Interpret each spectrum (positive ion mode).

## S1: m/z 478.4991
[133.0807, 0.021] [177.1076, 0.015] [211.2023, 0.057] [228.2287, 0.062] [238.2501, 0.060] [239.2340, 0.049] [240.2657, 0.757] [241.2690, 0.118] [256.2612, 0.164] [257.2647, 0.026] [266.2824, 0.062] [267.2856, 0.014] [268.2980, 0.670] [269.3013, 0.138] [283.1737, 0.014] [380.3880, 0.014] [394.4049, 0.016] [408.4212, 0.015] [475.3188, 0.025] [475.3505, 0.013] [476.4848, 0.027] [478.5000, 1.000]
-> Tentative composition C32H64NO+. Retention 754 s.
Peaks:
- 240.2657 C16H34N+
- 256.2612 C16H34NO+
- 266.2824 C18H36N+
- 268.2980 C18H38N+
- 478.5000 C32H64NO+ (precursor)
Possible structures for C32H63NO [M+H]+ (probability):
- N-[(Z)-octadec-9-enyl]tetradecanamide, CCCCCCCCC=CCCCCCCCCNC(=O)CCCCCCCCCCCCC: 0.17
- N-[(Z)-hexadec-9-enyl]hexadecanamide, CCCCCCC=CCCCCCCCCNC(=O)CCCCCCCCCCCCCCC: 0.06
- none of these: 0.77

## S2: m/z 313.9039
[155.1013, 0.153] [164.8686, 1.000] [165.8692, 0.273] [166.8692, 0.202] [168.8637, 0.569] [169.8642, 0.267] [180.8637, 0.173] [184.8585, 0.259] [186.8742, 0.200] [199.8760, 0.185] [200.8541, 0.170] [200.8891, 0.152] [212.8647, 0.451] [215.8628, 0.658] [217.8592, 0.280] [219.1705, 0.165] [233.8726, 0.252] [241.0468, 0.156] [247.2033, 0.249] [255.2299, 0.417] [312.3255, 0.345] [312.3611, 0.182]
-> Likely inorganic or metal-containing ion. Retention 854 s.

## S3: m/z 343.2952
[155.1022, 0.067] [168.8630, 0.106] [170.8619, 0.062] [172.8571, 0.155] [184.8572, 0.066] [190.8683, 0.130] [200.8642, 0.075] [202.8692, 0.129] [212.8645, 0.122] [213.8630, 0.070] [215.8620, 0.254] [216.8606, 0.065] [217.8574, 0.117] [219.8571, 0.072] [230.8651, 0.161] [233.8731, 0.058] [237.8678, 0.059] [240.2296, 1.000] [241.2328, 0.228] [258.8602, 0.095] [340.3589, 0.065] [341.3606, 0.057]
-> Tentative composition C19H39N2O3+. Some main peaks are unassigned, so the spectrum may be mixed. Retention 859 s.

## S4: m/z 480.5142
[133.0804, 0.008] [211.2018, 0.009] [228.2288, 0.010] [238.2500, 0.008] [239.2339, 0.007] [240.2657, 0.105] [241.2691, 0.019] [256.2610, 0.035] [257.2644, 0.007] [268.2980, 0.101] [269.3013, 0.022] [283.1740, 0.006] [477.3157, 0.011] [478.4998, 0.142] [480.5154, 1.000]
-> Tentative composition C32H66NO+. Retention 748 s.

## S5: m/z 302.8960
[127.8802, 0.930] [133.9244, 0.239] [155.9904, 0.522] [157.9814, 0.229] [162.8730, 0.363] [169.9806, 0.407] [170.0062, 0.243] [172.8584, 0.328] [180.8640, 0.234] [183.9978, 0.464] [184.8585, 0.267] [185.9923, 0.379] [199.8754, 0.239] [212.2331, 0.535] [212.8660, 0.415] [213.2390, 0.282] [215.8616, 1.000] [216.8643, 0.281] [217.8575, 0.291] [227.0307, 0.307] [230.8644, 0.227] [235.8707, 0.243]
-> Likely inorganic or metal-containing ion. This scan alone may not settle the call. Retention 853 s.

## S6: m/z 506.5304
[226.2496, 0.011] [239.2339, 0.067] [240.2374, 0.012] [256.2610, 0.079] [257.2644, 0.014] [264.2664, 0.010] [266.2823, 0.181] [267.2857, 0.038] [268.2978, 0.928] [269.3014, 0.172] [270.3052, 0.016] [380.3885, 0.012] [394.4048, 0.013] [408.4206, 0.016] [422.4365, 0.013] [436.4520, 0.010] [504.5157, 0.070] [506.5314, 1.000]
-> Tentative composition C34H68NO+. Retention 723 s.
Peaks:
- 256.2610 C16H34NO+
- 266.2823 C18H36N+
- 268.2978 C18H38N+
- 506.5314 C34H68NO+ (precursor)
Possible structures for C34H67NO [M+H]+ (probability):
- N-[(Z)-octadec-9-enyl]hexadecanamide, CCCCCCCCC=CCCCCCCCCNC(=O)CCCCCCCCCCCCCCC: 0.34
- none of these: 0.66

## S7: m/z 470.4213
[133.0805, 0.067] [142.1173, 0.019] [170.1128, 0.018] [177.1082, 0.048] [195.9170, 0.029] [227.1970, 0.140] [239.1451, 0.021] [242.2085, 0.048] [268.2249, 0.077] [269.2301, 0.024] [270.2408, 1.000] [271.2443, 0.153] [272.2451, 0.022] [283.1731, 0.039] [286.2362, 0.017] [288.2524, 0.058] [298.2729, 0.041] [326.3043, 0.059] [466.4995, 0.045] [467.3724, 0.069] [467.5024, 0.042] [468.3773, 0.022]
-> C28H56NO4+; most likely C28H55NO4 as [M+H]+. No structure assigned. Likely class: Fatty Acyls. This scan alone may not settle the call. Retention 792 s.
Peaks:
- 268.2249 C16H30NO2+
- 270.2408 C16H32NO2+
- 288.2524 C16H34NO3+
- 298.2729 C18H36NO2+
- 326.3043 C20H40NO2+
Possible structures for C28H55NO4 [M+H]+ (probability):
- 2-[dodecanoyl(2-hydroxyethyl)amino]ethyl dodecanoate, CCCCCCCCCCCC(=O)OCCN(CCO)C(=O)CCCCCCCCCCC: 0.38
- 2-(2-dodecanoyloxyethylamino)ethyl dodecanoate, CCCCCCCCCCCC(=O)OCCNCCOC(=O)CCCCCCCCCCC: 0.07
- none of these: 0.55

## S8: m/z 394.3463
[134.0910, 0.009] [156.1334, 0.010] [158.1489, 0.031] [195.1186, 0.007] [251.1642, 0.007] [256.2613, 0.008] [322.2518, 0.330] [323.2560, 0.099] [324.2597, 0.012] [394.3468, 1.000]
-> Tentatively DODPA, CC(C)(C)CC(C)(C)c1ccc(Nc2ccc(C(C)(C)CC(C)(C)C)cc2)cc1 or a related isomer (C28H43N, [M+H]+). Retention 804 s.
Peaks:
- 322.2518 C23H32N+ (C5H12 lost)
- 394.3468 C28H44N+ (precursor)
Possible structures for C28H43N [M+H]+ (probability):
- DODPA, CC(C)(C)CC(C)(C)c1ccc(Nc2ccc(C(C)(C)CC(C)(C)C)cc2)cc1: 0.20
- none of these: 0.80

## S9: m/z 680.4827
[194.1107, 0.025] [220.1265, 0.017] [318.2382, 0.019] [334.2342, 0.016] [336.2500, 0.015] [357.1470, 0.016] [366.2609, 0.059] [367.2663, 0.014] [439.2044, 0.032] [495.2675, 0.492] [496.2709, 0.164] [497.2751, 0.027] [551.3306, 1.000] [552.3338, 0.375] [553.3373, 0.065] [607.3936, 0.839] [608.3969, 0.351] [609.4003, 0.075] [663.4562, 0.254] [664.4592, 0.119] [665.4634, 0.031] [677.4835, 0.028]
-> Likely Tris(2,4-di-tert-butylphenyl)phosphate, CC(C)(C)c1ccc(OP(=O)(Oc2ccc(C(C)(C)C)cc2C(C)(C)C)Oc2ccc(C(C)(C)C)cc2C(C)(C)C)c(C(C)(C)C)c1 (C42H63O4P, [M+NH4]+). Likely class: Organic phosphoric acids and derivatives. Retention 708 s.
Peaks:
- 495.2675 C30H40O4P+
- 551.3306 C34H48O4P+
- 607.3936 C38H56O4P+ (C4H11N lost)
- 663.4562 C42H64O4P+ (NH3 lost)
Possible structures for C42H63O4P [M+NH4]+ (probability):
- Tris(2,4-di-tert-butylphenyl)phosphate, CC(C)(C)c1ccc(OP(=O)(Oc2ccc(C(C)(C)C)cc2C(C)(C)C)Oc2ccc(C(C)(C)C)cc2C(C)(C)C)c(C(C)(C)C)c1: 0.80
- none of these: 0.20

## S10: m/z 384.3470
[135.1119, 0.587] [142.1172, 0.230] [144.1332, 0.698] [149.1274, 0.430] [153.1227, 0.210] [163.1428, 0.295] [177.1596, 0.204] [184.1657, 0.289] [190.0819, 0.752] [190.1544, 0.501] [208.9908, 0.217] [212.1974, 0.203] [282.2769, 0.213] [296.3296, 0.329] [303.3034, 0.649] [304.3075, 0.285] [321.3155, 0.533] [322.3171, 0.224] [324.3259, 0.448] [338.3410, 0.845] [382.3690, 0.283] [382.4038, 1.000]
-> C23H46NO3+; most likely C23H45NO3 as [M+H]+. No structure assigned. Some main peaks are unassigned, so the spectrum may be mixed. Retention 721 s.

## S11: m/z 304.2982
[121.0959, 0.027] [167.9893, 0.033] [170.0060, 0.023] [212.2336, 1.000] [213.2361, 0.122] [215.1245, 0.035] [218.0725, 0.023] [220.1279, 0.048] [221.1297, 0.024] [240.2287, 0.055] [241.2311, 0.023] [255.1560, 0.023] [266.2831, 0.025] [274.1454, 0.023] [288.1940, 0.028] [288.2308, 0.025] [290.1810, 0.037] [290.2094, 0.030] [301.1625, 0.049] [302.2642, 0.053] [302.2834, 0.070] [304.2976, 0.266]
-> Tentative composition C21H38N+. This scan alone may not settle the call. Some main peaks are unassigned, so the spectrum may be mixed. Retention 846 s.

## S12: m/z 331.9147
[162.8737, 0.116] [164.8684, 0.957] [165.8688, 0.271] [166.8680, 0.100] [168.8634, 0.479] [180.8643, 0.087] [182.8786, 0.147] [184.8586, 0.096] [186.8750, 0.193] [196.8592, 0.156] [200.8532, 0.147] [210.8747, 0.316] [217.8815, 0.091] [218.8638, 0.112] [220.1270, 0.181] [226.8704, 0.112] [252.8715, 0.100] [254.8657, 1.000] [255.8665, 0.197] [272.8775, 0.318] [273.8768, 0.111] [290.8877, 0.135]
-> Likely inorganic or metal-containing ion. Retention 855 s.

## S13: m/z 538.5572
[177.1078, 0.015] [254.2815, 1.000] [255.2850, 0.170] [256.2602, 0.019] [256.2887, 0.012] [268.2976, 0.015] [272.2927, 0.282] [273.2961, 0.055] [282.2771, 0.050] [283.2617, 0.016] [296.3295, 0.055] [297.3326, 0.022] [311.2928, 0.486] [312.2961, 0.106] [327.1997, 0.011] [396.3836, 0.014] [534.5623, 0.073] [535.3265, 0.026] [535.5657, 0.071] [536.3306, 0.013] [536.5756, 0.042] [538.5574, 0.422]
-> Tentative composition C35H72NO2+. This scan alone may not settle the call. Retention 734 s.
Peaks:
- 254.2815 C17H36N+
- 272.2927 C17H38NO+
- 282.2771 C18H36NO+
- 296.3295 C20H42N+
- 311.2928 C20H39O2+
- 538.5574 C35H72NO2+ (precursor)

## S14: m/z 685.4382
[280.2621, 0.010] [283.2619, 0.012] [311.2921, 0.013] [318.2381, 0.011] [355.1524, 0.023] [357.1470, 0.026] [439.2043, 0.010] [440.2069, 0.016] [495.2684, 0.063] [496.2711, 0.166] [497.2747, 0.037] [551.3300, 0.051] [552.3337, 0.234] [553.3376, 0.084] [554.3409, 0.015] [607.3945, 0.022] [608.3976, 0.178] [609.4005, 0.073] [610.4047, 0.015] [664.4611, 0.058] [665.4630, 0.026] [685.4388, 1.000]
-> C42H63NaO4P+; most likely C42H63O4P as [M+Na]+. No structure assigned. Retention 717 s.
Possible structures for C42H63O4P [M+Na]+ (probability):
- Tris(2,4-di-tert-butylphenyl)phosphate, CC(C)(C)c1ccc(OP(=O)(Oc2ccc(C(C)(C)C)cc2C(C)(C)C)Oc2ccc(C(C)(C)C)cc2C(C)(C)C)c(C(C)(C)C)c1: 0.30
- none of these: 0.70

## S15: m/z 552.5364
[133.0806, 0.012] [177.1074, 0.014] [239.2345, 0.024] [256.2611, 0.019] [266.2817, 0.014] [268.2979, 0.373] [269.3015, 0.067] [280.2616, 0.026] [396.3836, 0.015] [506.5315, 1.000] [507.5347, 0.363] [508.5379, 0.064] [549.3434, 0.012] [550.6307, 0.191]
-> C35H70NO3+; most likely C35H69NO3 as [M+H]+. No structure assigned. Retention 797 s.
Peaks:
- 268.2979 C18H38N+
- 506.5315 C34H68NO+ (CH2O2 lost)

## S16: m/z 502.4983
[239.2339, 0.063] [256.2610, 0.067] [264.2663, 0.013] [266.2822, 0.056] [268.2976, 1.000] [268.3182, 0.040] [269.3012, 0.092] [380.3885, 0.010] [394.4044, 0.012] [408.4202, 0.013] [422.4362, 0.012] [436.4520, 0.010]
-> Tentative composition C32H65NNaO+. This ion alone may not settle the call. Retention 755 s.
Peaks:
- 256.2610 C16H34NO+
- 266.2822 C18H36N+
- 268.2976 C18H38N+

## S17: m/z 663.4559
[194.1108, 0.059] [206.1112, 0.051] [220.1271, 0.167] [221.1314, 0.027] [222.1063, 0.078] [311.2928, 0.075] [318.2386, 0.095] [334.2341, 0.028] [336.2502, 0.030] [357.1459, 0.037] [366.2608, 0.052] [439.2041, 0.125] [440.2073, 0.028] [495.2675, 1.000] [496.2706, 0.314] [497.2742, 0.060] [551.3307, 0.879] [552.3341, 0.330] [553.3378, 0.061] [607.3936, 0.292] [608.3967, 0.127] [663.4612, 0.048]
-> Likely Tris(2,4-di-tert-butylphenyl)phosphate, CC(C)(C)c1ccc(OP(=O)(Oc2ccc(C(C)(C)C)cc2C(C)(C)C)Oc2ccc(C(C)(C)C)cc2C(C)(C)C)c(C(C)(C)C)c1 (C42H63O4P, [M+H]+). Likely class: Organic phosphoric acids and derivatives. Retention 700 s.
Peaks:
- 439.2041 C26H32O4P+
- 495.2675 C30H40O4P+
- 551.3307 C34H48O4P+
- 607.3936 C38H56O4P+ (C4H8 lost)
Possible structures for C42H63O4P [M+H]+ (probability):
- Tris(2,4-di-tert-butylphenyl)phosphate, CC(C)(C)c1ccc(OP(=O)(Oc2ccc(C(C)(C)C)cc2C(C)(C)C)Oc2ccc(C(C)(C)C)cc2C(C)(C)C)c(C(C)(C)C)c1: 0.81
- none of these: 0.19

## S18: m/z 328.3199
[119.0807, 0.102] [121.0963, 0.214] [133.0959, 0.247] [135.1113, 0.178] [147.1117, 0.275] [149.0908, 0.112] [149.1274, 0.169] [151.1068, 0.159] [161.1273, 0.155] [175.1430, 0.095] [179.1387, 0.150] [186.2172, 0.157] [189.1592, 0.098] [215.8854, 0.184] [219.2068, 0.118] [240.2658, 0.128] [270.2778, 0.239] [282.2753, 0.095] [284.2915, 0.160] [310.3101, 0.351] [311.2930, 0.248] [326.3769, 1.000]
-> Tentative composition C20H42NO2+. Some main peaks are unassigned, so the spectrum may be mixed. Retention 703 s.

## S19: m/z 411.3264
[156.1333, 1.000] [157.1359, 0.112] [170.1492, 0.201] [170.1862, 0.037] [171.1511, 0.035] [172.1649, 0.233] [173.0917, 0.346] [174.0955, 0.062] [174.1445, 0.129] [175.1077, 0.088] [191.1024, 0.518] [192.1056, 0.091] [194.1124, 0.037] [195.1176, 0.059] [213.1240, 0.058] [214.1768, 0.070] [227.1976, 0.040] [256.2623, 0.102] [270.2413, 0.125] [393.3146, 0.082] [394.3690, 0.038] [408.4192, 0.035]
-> Tentative composition C28H43O2+. Some main peaks are unassigned, so the spectrum may be mixed. Retention 727 s.

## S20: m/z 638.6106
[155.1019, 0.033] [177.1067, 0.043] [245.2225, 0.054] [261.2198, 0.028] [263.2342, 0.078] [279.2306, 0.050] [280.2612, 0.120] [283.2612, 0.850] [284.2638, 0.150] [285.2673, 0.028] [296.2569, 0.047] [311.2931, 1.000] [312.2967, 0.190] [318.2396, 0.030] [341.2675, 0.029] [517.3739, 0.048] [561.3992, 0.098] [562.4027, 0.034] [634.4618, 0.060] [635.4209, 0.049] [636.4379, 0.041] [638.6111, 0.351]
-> Tentative composition C40H80NO4+. Retention 769 s.
Peaks:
- 263.2342 C18H31O+
- 279.2306 C18H31O2+
- 280.2612 C18H34NO+
- 283.2612 C18H35O2+
- 296.2569 C18H34NO2+
- 311.2931 C20H39O2+
- 638.6111 C40H80NO4+ (precursor)

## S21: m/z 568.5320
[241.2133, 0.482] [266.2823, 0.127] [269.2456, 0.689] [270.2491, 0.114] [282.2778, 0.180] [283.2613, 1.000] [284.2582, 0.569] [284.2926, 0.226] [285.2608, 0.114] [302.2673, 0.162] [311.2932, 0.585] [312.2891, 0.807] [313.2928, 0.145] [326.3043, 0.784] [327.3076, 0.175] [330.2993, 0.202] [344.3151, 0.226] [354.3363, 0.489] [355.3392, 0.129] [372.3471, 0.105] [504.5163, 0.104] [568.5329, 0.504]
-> Tentative composition C35H70NO4+. Retention 714 s.
Peaks:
- 266.2823 C18H36N+
- 269.2456 C17H33O2+
- 282.2778 C18H36NO+
- 283.2613 C18H35O2+
- 284.2582 C17H34NO2+
- 284.2926 C18H38NO+
- 302.2673 C17H36NO3+
- 311.2932 C20H39O2+
- 312.2891 C19H38NO2+
- 326.3043 C20H40NO2+
- 330.2993 C19H40NO3+
- 344.3151 C20H42NO3+
- 354.3363 C22H44NO2+
- 372.3471 C22H46NO3+
- 504.5163 C34H66NO+ (CH2O2 + H2O lost)
- 568.5329 C35H70NO4+ (precursor)

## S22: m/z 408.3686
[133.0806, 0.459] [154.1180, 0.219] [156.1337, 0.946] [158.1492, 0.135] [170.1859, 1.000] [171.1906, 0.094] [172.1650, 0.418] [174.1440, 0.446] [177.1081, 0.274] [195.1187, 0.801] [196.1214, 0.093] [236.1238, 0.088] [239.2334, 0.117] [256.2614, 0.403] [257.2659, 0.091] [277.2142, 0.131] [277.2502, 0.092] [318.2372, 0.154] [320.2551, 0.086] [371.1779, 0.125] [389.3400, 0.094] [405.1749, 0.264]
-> Tentative composition C22H50NO5+. This spectrum alone may not be enough to confirm it. Some main peaks are unassigned, so the spectrum may be mixed. Retention 694 s.

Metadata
Source: Aspergillus niger
Acquired on: impact II
Study design: Aspergillus niger ATCC 1015 was grown in three different media (YPD, AF6 and EG:JM) to compare its metabolite profiles.
Sample: strain: ATCC 1015; medium: EG:JM
Dataset: Aspergillus niger ATCC 1015 in different media
